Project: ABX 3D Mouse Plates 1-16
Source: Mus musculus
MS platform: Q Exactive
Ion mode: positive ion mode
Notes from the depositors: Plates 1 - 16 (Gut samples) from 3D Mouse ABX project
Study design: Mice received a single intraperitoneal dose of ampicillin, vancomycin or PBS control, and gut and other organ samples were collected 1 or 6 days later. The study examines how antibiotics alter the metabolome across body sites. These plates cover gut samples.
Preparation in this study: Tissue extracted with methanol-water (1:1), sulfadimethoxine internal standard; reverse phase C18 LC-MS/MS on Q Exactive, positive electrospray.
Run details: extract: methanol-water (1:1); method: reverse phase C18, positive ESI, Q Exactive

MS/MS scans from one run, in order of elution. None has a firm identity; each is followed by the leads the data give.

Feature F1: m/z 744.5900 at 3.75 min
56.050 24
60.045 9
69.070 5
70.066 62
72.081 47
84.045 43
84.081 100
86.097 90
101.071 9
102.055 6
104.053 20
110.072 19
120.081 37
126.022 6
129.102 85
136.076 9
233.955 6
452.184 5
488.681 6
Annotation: By mass alone: 136.076 C8H10NO+, 129.102 C6H13N2O+, 120.081 C8H10N+, 110.072 C5H8N3+, 102.055 C4H8NO2+, 101.071 C4H9N2O+, 86.097 C5H12N+, 84.081 C5H10N+, 84.045 C4H6NO+, 72.081 C4H10N+, 70.066 C4H8N+, 69.070 C5H9+, 60.045 C2H6NO+, 56.050 C3H6N+. Possible markers: 120.081 (phenylalanine immonium), 110.072 (histidine immonium), 86.097 (leucine or isoleucine immonium).

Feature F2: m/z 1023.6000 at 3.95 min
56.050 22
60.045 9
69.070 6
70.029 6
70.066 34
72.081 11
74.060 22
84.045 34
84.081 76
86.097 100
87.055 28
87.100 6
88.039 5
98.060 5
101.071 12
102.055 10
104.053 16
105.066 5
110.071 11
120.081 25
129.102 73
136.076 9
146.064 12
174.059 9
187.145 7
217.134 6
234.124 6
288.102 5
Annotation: By mass alone: 136.076 C8H10NO+, 129.102 C6H13N2O+, 120.081 C8H10N+, 110.071 C5H8N3+, 105.066 C3H9N2O2+, 102.055 C4H8NO2+, 101.071 C4H9N2O+, 98.060 C5H8NO+, 88.039 C3H6NO2+, 87.055 C3H7N2O+, 86.097 C5H12N+, 84.081 C5H10N+, 84.045 C4H6NO+, 74.060 C3H8NO+, 72.081 C4H10N+, 70.066 C4H8N+, 70.029 C3H4NO+, 69.070 C5H9+, 60.045 C2H6NO+, 56.050 C3H6N+. Possible markers: 120.081 (phenylalanine immonium), 86.097 (leucine or isoleucine immonium), 84.081 (lysine or pipecolate immonium).

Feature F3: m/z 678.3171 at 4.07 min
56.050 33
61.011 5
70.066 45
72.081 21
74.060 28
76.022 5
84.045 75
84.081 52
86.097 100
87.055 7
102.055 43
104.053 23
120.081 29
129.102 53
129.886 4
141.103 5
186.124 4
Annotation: By mass alone: 129.102 C6H13N2O+, 120.081 C8H10N+, 102.055 C4H8NO2+, 87.055 C3H7N2O+, 86.097 C5H12N+, 84.081 C5H10N+, 84.045 C4H6NO+, 74.060 C3H8NO+, 72.081 C4H10N+, 70.066 C4H8N+, 56.050 C3H6N+. Possible markers: 120.081 (phenylalanine immonium), 86.097 (leucine or isoleucine immonium), 84.081 (lysine or pipecolate immonium).

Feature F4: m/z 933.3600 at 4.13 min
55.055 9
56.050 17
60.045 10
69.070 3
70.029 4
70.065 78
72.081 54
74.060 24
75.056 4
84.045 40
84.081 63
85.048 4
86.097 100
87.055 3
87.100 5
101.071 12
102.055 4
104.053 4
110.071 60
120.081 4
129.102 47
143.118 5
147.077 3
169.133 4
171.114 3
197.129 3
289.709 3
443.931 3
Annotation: By mass alone: 143.118 C7H15N2O+, 129.102 C6H13N2O+, 110.071 C5H8N3+, 101.071 C4H9N2O+, 86.097 C5H12N+, 84.081 C5H10N+, 84.045 C4H6NO+, 74.060 C3H8NO+, 72.081 C4H10N+, 70.065 C4H8N+, 60.045 C2H6NO+, 56.050 C3H6N+, 55.055 C4H7+. Possible markers: 110.071 (histidine immonium), 86.097 (leucine or isoleucine immonium), 84.081 (lysine or pipecolate immonium).

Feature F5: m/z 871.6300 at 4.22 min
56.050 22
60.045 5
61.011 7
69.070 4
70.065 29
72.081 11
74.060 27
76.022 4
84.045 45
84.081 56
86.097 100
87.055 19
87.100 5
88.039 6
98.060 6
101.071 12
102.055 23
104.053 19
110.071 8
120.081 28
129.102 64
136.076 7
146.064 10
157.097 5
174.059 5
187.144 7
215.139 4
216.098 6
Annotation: By mass alone: 157.097 C7H13N2O2+, 136.076 C8H10NO+, 129.102 C6H13N2O+, 120.081 C8H10N+, 110.071 C5H8N3+, 102.055 C4H8NO2+, 101.071 C4H9N2O+, 98.060 C5H8NO+, 88.039 C3H6NO2+, 87.055 C3H7N2O+, 86.097 C5H12N+, 84.081 C5H10N+, 84.045 C4H6NO+, 74.060 C3H8NO+, 72.081 C4H10N+, 70.065 C4H8N+, 60.045 C2H6NO+, 56.050 C3H6N+. Possible markers: 120.081 (phenylalanine immonium), 86.097 (leucine or isoleucine immonium), 84.081 (lysine or pipecolate immonium).

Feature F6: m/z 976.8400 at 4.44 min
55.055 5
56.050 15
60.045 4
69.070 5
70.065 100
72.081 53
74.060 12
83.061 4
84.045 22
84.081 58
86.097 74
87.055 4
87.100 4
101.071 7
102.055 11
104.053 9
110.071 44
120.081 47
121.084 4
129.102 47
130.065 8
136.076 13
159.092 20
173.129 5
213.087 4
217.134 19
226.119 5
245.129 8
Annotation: By mass alone: 159.092 C10H11N2+, 136.076 C8H10NO+, 130.065 C9H8N+, 129.102 C6H13N2O+, 120.081 C8H10N+, 110.071 C5H8N3+, 102.055 C4H8NO2+, 101.071 C4H9N2O+, 86.097 C5H12N+, 84.081 C5H10N+, 84.045 C4H6NO+, 74.060 C3H8NO+, 72.081 C4H10N+, 70.065 C4H8N+, 56.050 C3H6N+, 55.055 C4H7+. Possible markers: 159.092 (tryptophan immonium), 120.081 (phenylalanine immonium), 110.071 (histidine immonium).

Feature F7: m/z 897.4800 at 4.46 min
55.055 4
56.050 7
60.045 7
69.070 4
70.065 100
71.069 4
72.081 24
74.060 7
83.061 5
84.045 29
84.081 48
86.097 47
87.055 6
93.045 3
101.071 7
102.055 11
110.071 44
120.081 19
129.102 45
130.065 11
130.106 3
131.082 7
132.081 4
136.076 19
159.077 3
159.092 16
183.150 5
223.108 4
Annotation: By mass alone: 159.092 C10H11N2+, 136.076 C8H10NO+, 131.082 C5H11N2O2+, 130.065 C9H8N+, 129.102 C6H13N2O+, 120.081 C8H10N+, 110.071 C5H8N3+, 102.055 C4H8NO2+, 101.071 C4H9N2O+, 87.055 C3H7N2O+, 86.097 C5H12N+, 84.081 C5H10N+, 84.045 C4H6NO+, 74.060 C3H8NO+, 72.081 C4H10N+, 70.065 C4H8N+, 60.045 C2H6NO+, 56.050 C3H6N+. Possible markers: 159.092 (tryptophan immonium), 136.076 (tyrosine immonium), 120.081 (phenylalanine immonium).

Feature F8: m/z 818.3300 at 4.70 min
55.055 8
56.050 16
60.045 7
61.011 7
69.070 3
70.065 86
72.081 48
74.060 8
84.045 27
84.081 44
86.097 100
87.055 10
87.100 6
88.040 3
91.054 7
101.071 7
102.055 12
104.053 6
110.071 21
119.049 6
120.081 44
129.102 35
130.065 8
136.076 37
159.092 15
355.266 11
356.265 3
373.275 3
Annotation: By mass alone: 159.092 C10H11N2+, 136.076 C8H10NO+, 130.065 C9H8N+, 129.102 C6H13N2O+, 120.081 C8H10N+, 110.071 C5H8N3+, 102.055 C4H8NO2+, 101.071 C4H9N2O+, 91.054 C7H7+, 87.055 C3H7N2O+, 86.097 C5H12N+, 84.081 C5H10N+, 84.045 C4H6NO+, 74.060 C3H8NO+, 72.081 C4H10N+, 70.065 C4H8N+, 60.045 C2H6NO+, 56.050 C3H6N+, 55.055 C4H7+. Possible markers: 136.076 (tyrosine immonium), 120.081 (phenylalanine immonium), 110.071 (histidine immonium).

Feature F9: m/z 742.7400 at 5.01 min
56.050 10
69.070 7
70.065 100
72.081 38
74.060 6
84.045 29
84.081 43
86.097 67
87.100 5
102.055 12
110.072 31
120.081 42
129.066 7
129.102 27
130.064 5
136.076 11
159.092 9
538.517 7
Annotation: By mass alone: 159.092 C10H11N2+, 136.076 C8H10NO+, 129.102 C6H13N2O+, 129.066 C5H9N2O2+, 120.081 C8H10N+, 110.072 C5H8N3+, 102.055 C4H8NO2+, 86.097 C5H12N+, 84.081 C5H10N+, 84.045 C4H6NO+, 74.060 C3H8NO+, 72.081 C4H10N+, 70.065 C4H8N+, 69.070 C5H9+, 56.050 C3H6N+. Possible markers: 120.081 (phenylalanine immonium), 110.072 (histidine immonium), 86.097 (leucine or isoleucine immonium). Tentative formulas, best first: C45H96N3O4+ (91% of fragment height).

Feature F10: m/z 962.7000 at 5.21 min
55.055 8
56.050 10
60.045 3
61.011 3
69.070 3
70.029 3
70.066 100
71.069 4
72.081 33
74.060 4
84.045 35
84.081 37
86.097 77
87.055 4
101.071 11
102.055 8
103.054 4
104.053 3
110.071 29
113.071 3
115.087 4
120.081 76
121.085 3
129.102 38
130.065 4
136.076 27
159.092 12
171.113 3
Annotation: By mass alone: 159.092 C10H11N2+, 136.076 C8H10NO+, 129.102 C6H13N2O+, 120.081 C8H10N+, 110.071 C5H8N3+, 102.055 C4H8NO2+, 101.071 C4H9N2O+, 86.097 C5H12N+, 84.081 C5H10N+, 84.045 C4H6NO+, 72.081 C4H10N+, 70.066 C4H8N+, 56.050 C3H6N+, 55.055 C4H7+. Possible markers: 136.076 (tyrosine immonium), 120.081 (phenylalanine immonium), 110.071 (histidine immonium).

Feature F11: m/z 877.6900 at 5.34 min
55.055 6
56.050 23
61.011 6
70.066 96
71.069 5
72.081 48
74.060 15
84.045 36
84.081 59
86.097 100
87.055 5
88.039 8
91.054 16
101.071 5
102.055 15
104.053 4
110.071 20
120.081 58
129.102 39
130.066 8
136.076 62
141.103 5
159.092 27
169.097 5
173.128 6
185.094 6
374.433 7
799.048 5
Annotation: By mass alone: 159.092 C10H11N2+, 136.076 C8H10NO+, 130.066 C9H8N+, 129.102 C6H13N2O+, 120.081 C8H10N+, 110.071 C5H8N3+, 102.055 C4H8NO2+, 91.054 C7H7+, 88.039 C3H6NO2+, 87.055 C3H7N2O+, 86.097 C5H12N+, 84.081 C5H10N+, 84.045 C4H6NO+, 74.060 C3H8NO+, 72.081 C4H10N+, 70.066 C4H8N+, 56.050 C3H6N+, 55.055 C4H7+. Possible markers: 159.092 (tryptophan immonium), 136.076 (tyrosine immonium), 120.081 (phenylalanine immonium).

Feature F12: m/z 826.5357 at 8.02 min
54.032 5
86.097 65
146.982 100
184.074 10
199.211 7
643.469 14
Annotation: C46H78NNaO8P+; most likely C46H78NO8P as [M+Na]+. No structure assigned. (p = 0.81).
Peaks:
146.982 C2H5NaO4P+
86.097 C5H12N+
54.032 CH5NNa+
